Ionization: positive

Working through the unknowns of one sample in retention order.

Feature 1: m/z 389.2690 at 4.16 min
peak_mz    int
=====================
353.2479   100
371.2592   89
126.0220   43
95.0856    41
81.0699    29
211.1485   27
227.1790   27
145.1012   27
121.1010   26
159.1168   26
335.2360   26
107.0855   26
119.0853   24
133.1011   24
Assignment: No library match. No confident formula. Precursor loses H2O to 371.2592, 2 H2O to 353.2479. Small ions: 159.1168 C12H15+, 145.1012 C11H13+, 133.1011 C10H13+, 121.1010 C9H13+, 119.0853 C9H11+, 107.0855 C8H11+, 95.0856 C7H11+, 81.0699 C6H9+.

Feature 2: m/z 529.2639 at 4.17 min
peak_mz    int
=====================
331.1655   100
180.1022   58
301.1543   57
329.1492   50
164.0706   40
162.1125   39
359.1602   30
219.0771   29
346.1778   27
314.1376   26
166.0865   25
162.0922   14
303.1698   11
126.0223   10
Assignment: Best ion formula, uncertain: C26H41O11+. The call may need more than this one scan. Much of the strong signal is not assigned to this ion.

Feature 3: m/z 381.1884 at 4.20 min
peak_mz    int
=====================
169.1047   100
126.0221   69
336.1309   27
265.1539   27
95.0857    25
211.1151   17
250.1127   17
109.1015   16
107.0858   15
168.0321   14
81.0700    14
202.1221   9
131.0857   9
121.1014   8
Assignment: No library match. Formula candidates: C16H33N2O4S2+ (97% of fragment height). Precursor loses C2H7N to 336.1309. Small ions: 131.0857 C10H11+, 121.1014 C9H13+, 109.1015 C8H13+, 107.0858 C8H11+, 95.0857 C7H11+, 81.0700 C6H9+.

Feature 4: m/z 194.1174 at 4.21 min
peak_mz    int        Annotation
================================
194.1178   100        precursor
135.0441   52         C8H7O2+ loss of C3H9N
58.0656    18         C3H8N+
89.0598    3
107.0491   3          C7H7O+ loss of C4H9NO
109.9586   1
170.9729   1
149.0599   1
162.0552   1
105.0701   1
97.9347    1
133.0860   1
179.9515   1
119.0850   1
Assignment: [M]+ of C11H16NO2; best candidate, uncertain: (4-carboxyphenyl)methyl-trimethylazanium, C[N+](C)(C)Cc1ccc(C(=O)O)cc1. Estimated probability 0.57.
Structure candidates for C11H16NO2 [M]+, most likely first: 0.57 (4-carboxyphenyl)methyl-trimethylazanium, C[N+](C)(C)Cc1ccc(C(=O)O)cc1; 0.06 (3-carboxyphenyl)methyl-trimethylazanium, C[N+](C)(C)Cc1cccc(C(=O)O)c1; 0.37 other

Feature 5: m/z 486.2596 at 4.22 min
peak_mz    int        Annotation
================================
180.1021   100        C10H14NO2+
194.0814   50         C10H12NO3+
152.0708   29         C8H10NO2+
168.1022   27         C9H14NO2+
293.1863   14         C16H25N2O3+
353.2485   11         C24H33O2+
166.0864   10         C9H12NO2+
144.0659   8          C6H10NO3+
305.1860   7          C17H25N2O3+
360.1613   6          C23H22NO3+
95.0858    6          C7H11+
107.0857   6          C8H11+
181.1053   6
133.1014   5          C10H13+
Assignment: Likely formula C26H35N3O6 ([M+H]+, ion C26H36N3O6+). Estimated probability 0.78.
Structure candidates for C26H35N3O6 [M+H]+, most likely first: 0.12 CCC1C(=O)NC(Cc2[nH]c(Cc3[nH]c(C=O)c(C)c3CCC(=O)O)c(CCC(=O)O)c2C)C1C (in silico); 0.88 other

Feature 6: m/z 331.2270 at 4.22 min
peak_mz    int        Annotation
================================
315.0490   100
313.2163   88         C21H29O2+ loss of H2O
331.2272   86         precursor
161.1322   72         C12H17+
85.0648    64         C5H9O+
147.1169   62         C11H15+
135.1171   60         C10H15+
159.1169   51         C12H15+
95.0855    49         C7H11+
107.0857   48         C8H11+
81.0700    44         C6H9+
121.1013   44         C9H13+
295.2051   42         C21H27O+ loss of 2 H2O
93.0700    42         C7H9+
Assignment: Likely formula C21H30O3 ([M+H]+, ion C21H31O3+). Estimated probability 0.78.
Structure candidates for C21H30O3 [M+H]+, most likely first: 0.07 CC(=O)C1CCC2C3CCC4CC(=O)C(=O)CC4(C)C3CCC12C; 0.07 CC1OC(=O)C23CCC4C(CC=C5CC(O)CCC54C)C2CCC13; 0.05 CC(=O)C1CCC2C3CC(=O)C4CC(=O)CCC4(C)C3CCC12C; 0.04 CC(=O)C1CCC2C3CCC4CC5CCC4(C)C3(O5)C(=O)CC12C; 0.77 other

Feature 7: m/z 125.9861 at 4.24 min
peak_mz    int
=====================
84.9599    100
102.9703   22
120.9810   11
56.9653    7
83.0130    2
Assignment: Likely calcium adduct ion: CaC3H4NO2+. Estimated probability 0.65.

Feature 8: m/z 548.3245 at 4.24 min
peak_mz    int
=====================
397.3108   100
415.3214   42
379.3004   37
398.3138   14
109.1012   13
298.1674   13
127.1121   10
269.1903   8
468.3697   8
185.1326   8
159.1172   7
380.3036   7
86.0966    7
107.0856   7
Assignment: Best ion formula, uncertain: C27H50NO8S+.

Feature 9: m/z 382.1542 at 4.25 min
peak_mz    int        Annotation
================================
250.1122   100        C11H16N5S+
182.0497   66         C6H8N5S+
382.1553   37         precursor
194.0498   33         C7H8N5S+
251.1150   8
69.0703    4
93.0699    4
105.0699   4
119.0856   4
131.0859   3
81.0701    3
145.1015   3
91.0544    3
127.0215   3
Assignment: Likely CSc1nc(NCC=C(C)C)c2ncn(C3OC(CO)C(O)C3O)c2n1 (C16H23N5O4S, [M+H]+). Class: Purine nucleosides. Estimated probability 0.74.
Structure candidates for C16H23N5O4S [M+H]+, most likely first: 0.74 CSc1nc(NCC=C(C)C)c2ncn(C3OC(CO)C(O)C3O)c2n1; 0.26 other

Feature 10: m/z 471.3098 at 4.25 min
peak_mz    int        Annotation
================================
301.1543   100
471.3094   94         precursor
173.1327   66         C13H17+
145.1014   55         C11H13+
159.1170   50         C12H15+
149.1326   49         C11H17+
107.0855   49         C8H11+
95.0857    48         C7H11+
355.2652   46
81.0700    44         C6H9+
147.1173   43         C11H15+
302.1585   42
121.1010   41         C9H13+
119.0854   40         C9H11+
Assignment: Likely formula C29H42O5 ([M+H]+, ion C29H43O5+). This scan alone may not settle the call. Estimated probability 0.80.

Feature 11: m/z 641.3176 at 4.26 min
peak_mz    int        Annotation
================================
301.1541   100        C17H21N2O3+
305.1130   70         C15H17N2O5+
166.0865   52         C9H12NO2+
180.1018   52         C10H14NO2+
148.0759   38         C9H10NO+
273.1599   36         C16H21N2O2+
150.0914   35         C9H12NO+
86.0967    27         C5H12N+
303.1691   25
206.0812   22         C11H12NO3+
168.1020   21         C9H14NO2+
287.1019   20         C15H15N2O4+
162.0915   18         C10H12NO+
126.0915   18         C7H12NO+
Assignment: Best ion formula, uncertain: C33H45N4O9+. Another ion of the same compound would help confirm this. Estimated probability 0.63.

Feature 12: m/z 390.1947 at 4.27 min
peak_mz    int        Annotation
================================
126.0221   100        C2H8NO3S+
247.1693   54         C16H23O2+
372.1842   37         C18H30NO5S+ loss of H2O
145.1012   33         C11H13+
149.0236   33         C8H5O3+
81.0701    31         C6H9+
95.0857    31         C7H11+
121.1013   27         C9H13+
211.1487   27         C16H19+
133.1013   27         C10H13+
229.1592   26         C16H21O+
131.0855   26         C10H11+
107.0857   25         C8H11+
119.0854   24         C9H11+
Assignment: Best ion formula, uncertain: C18H32NO6S+. Estimated probability 0.64.

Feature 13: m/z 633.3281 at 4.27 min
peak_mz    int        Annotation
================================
329.1470   100
202.0838   71         C10H13NNaO2+
331.1632   56         C16H24N2NaO4+
204.0634   31         C9H11NNaO3+
325.1524   29
206.0789   16         C9H13NNaO3+
330.1515   15
266.1413   12         C17H18N2O+•
205.0706   9
148.0740   9          C7H11NNaO+
132.0420   8          C6H7NNaO+
86.0966    5          C5H12N+
120.0809   5          C8H10N+
180.1016   4          C10H14NO2+
Assignment: Best ion formula, uncertain: C33H46N4NaO7+. Another ion of the same compound would help confirm this. Estimated probability 0.69.

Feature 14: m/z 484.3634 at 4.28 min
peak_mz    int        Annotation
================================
359.1608   100
255.2111   62         C19H27+
253.1954   50         C19H25+
271.2060   39
113.0599   38         C6H9O2+
395.2949   37         C27H39O2+ loss of H11NO4
83.0493    35         C5H7O+
413.3059   33         C27H41O3+ loss of H9NO3
431.3161   28         C27H43O4+ loss of 2 H2O + NH3
159.1171   25         C12H15+
95.0857    24         C7H11+
107.0856   23         C8H11+
145.1016   20         C11H13+
81.0701    19         C6H9+
Assignment: Likely formula C27H46O6 ([M+NH4]+, ion C27H50NO6+). Class: Steroids and steroid derivatives. Estimated probability 0.95.

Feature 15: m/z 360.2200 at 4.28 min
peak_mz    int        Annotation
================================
247.1693   100        C16H23O2+
95.0856    72         C7H11+
343.1941   65         C18H31O4S+ loss of NH3
81.0700    41         C6H9+
211.1482   35         C16H19+
121.1014   35         C9H13+
187.1484   33         C14H19+
131.0855   32         C10H11+
229.1595   32         C16H21O+
201.1643   31         C15H21+
145.1013   30         C11H13+
109.1014   27         C8H13+
360.2217   27         precursor
67.0546    26         C5H7+
Assignment: Best ion formula, uncertain: C18H34NO4S+. Estimated probability 0.76.

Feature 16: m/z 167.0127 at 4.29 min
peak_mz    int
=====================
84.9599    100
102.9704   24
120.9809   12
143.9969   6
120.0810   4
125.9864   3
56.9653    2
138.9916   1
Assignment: Reads as inorganic or metal-containing ion. Estimated probability 0.80.

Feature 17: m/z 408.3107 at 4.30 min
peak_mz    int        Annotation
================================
355.2636   100        C24H35O2+ loss of 2 H2O + NH3
373.2741   25         C24H37O3+ loss of H2O + NH3
356.2669   11
213.1640   8          C16H21+
159.1170   6          C12H15+
337.2527   5          C24H33O+ loss of H9NO3
107.0856   5          C8H11+
81.0701    5          C6H9+
145.1012   5          C11H13+
241.1952   5
133.1013   5          C10H13+
199.1481   4          C15H19+
319.2420   4          C24H31+ loss of H11NO4
105.0699   4          C8H9+
Assignment: Tentatively 7alpha-hydroxy-3-oxo-5beta-cholan-24-oate, CC(CCC(=O)O)C1CCC2C3C(O)CC4CC(=O)CCC4(C)C3CCC12C or a related isomer (C24H38O4, [M+NH4]+). Class: Steroids and steroid derivatives. Estimated probability 0.69.
Structure candidates for C24H38O4 [M+NH4]+, most likely first: 0.30 Apocholic acid, CC(CCC(=O)O)C1CCC2=C3CCC4CC(O)CCC4(C)C3CC(O)C21C; 0.12 7alpha-hydroxy-3-oxo-5beta-cholan-24-oate, CC(CCC(=O)O)C1CCC2C3C(O)CC4CC(=O)CCC4(C)C3CCC12C; 0.58 other

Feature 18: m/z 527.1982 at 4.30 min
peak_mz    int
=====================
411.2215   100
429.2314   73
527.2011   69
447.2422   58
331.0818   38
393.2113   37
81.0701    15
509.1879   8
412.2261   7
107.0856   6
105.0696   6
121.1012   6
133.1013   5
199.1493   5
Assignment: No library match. No confident formula. Precursor loses SO3 to 447.2422. Small ions: 133.1013 C10H13+, 121.1012 C9H13+, 107.0856 C8H11+, 105.0696 C8H9+, 81.0701 C6H9+.

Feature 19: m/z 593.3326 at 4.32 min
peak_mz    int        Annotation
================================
344.1734   100        C19H24N2O4+•
343.1654   46         C19H23N2O4+
467.2373   23
593.3348   21         precursor
300.1421   17         C12H20N4O5+•
468.2473   16
299.1391   16         C17H19N2O3+
180.1022   13         C10H14NO2+
345.1771   11
285.1593   8          C17H21N2O2+
469.2565   6
301.1512   6          C12H21N4O5+
466.2352   6          C26H32N3O5+
303.1706   5          C17H23N2O3+
Assignment: [M+H]+ of C33H44N4O6; best candidate, uncertain: Urobilinogen, CCC1=C(C)C(Cc2[nH]c(Cc3[nH]c(CC4NC(=O)C(C)=C4CC)c(C)c3CCC(=O)O)c(CCC(=O)O)c2C)NC1=O. Class: Tetrapyrroles and derivatives. Estimated probability 0.51.
Structure candidates for C33H44N4O6 [M+H]+, most likely first: 0.51 Urobilinogen, CCC1=C(C)C(Cc2[nH]c(Cc3[nH]c(CC4NC(=O)C(C)=C4CC)c(C)c3CCC(=O)O)c(CCC(=O)O)c2C)NC1=O; 0.09 CCC=C(C)C(Cc1[nH]c(C=C2N=C(CC3NC(=O)C(C)=C3CC)C(C)=C2CCC(=O)O)c(CCC(=O)O)c1C)NC=O; 0.40 other

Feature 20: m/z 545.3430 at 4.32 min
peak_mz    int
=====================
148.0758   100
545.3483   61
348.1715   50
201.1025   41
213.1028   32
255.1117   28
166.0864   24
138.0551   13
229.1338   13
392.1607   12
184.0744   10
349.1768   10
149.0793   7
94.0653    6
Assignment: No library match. No confident formula. Small ions: 138.0551 C7H8NO2+, 94.0653 C6H8N+.

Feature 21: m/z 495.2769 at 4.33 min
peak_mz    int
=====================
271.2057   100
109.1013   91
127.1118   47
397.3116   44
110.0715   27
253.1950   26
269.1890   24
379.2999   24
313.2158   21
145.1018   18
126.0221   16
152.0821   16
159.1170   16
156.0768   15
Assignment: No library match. No confident formula. Small ions: 159.1170 C12H15+, 156.0768 C6H10N3O2+, 152.0821 C7H10N3O+, 145.1018 C11H13+, 127.1118 C8H15O+, 110.0715 C5H8N3+, 109.1013 C8H13+. Commonly read as 110.0715 (histidine immonium), though other structures fit.

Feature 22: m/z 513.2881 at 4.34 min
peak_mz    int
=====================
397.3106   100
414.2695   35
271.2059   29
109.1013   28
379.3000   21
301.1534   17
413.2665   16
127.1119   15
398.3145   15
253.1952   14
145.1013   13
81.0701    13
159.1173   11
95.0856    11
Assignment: Best ion formula, uncertain: C27H45O7S+.

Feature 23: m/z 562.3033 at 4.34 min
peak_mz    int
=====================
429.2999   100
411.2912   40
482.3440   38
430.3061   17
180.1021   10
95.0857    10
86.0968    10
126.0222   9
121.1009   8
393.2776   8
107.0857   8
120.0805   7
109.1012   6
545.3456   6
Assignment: Best ion formula, uncertain: C27H48NO9S+.

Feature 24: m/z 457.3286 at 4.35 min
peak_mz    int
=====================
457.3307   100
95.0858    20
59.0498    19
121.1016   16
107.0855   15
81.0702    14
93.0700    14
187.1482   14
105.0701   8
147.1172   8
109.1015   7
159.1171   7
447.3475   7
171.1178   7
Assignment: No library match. Formula candidates: C24H45N2O6+ (92% of fragment height). Small ions: 171.1178 C13H15+, 159.1171 C12H15+, 147.1172 C11H15+, 121.1016 C9H13+, 109.1015 C8H13+, 107.0855 C8H11+, 105.0701 C8H9+, 95.0858 C7H11+, 93.0700 C7H9+, 81.0702 C6H9+, 59.0498 C3H7O+.

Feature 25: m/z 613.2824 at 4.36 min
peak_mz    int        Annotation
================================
180.1021   100        C10H14NO2+
462.2676   94
337.2529   44
126.0220   37         C2H8NO3S+
480.2783   28
181.1056   25
319.2422   23
209.1328   16
498.2889   16
227.1432   13         C16H19O+
463.2697   12
208.0638   12         C7H14NO4S+
311.1378   9
227.1788   8          C17H23+
Assignment: Tentatively 3-Sulfocholyltaurine, CC(CCC(=O)NCCS(=O)(=O)O)C1CCC2C3C(O)CC4CC(OS(=O)(=O)O)CCC4(C)C3CC(O)C12C or a related isomer (C26H45NO10S2, [M+NH4]+). Class: Steroids and steroid derivatives. Estimated probability 0.51.
Structure candidates for C26H45NO10S2 [M+NH4]+, most likely first: 0.13 3-Sulfocholyltaurine, CC(CCC(=O)NCCS(=O)(=O)O)C1CCC2C3C(O)CC4CC(OS(=O)(=O)O)CCC4(C)C3CC(O)C12C; 0.06 CC(CCC(=O)NCCS(=O)(=O)O)C1CCC2C3C(OS(=O)(=O)O)CC4CC(O)CCC4(C)C3CC(O)C12C; 0.04 CC(CCC(=O)NCCS(=O)(=O)O)C1CCC2C3C(OS(=O)(=O)O)C(O)C4CC(O)CCC4(C)C3CCC12C; 0.77 other

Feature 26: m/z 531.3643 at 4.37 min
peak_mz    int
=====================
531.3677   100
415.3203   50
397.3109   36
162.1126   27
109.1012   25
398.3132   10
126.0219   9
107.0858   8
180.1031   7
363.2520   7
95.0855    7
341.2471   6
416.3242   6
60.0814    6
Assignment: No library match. No confident formula. Small ions: 162.1126 C7H16NO3+, 109.1012 C8H13+, 107.0858 C8H11+, 95.0855 C7H11+, 60.0814 C3H10N+.

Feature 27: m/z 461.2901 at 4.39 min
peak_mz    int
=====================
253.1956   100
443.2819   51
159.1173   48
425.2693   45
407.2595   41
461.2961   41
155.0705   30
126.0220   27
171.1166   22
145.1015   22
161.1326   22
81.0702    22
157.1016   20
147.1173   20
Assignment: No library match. No confident formula. Precursor loses 2 H2O to 425.2693, 3 H2O to 407.2595. Small ions: 171.1166 C13H15+, 161.1326 C12H17+, 159.1173 C12H15+, 157.1016 C12H13+, 155.0705 C8H11O3+, 147.1173 C11H15+, 145.1015 C11H13+, 81.0702 C6H9+.

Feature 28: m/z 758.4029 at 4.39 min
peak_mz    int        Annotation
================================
343.1658   100
344.1703   13
86.0965    11         C5H12N+
70.0655    10         C4H8N+
84.0810    8          C5H10N+
180.1022   8          C10H14NO2+
466.2357   7
136.0759   6          C8H10NO+
72.0811    6          C4H10N+
129.1022   5          C6H13N2O+
120.0809   5          C8H10N+
468.2487   3
508.2467   3
84.0445    2
Assignment: Best ion formula, uncertain: C44H52N7O5+. Estimated probability 0.79.

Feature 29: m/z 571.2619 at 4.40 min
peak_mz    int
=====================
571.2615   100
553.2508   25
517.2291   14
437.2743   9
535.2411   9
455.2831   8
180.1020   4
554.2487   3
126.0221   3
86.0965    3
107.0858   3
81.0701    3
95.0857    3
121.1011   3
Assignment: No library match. No confident formula. Precursor loses H2O to 553.2508, 2 H2O to 535.2411, 3 H2O to 517.2291. Small ions: 121.1011 C9H13+, 107.0858 C8H11+, 95.0857 C7H11+, 86.0965 C5H12N+, 81.0701 C6H9+.
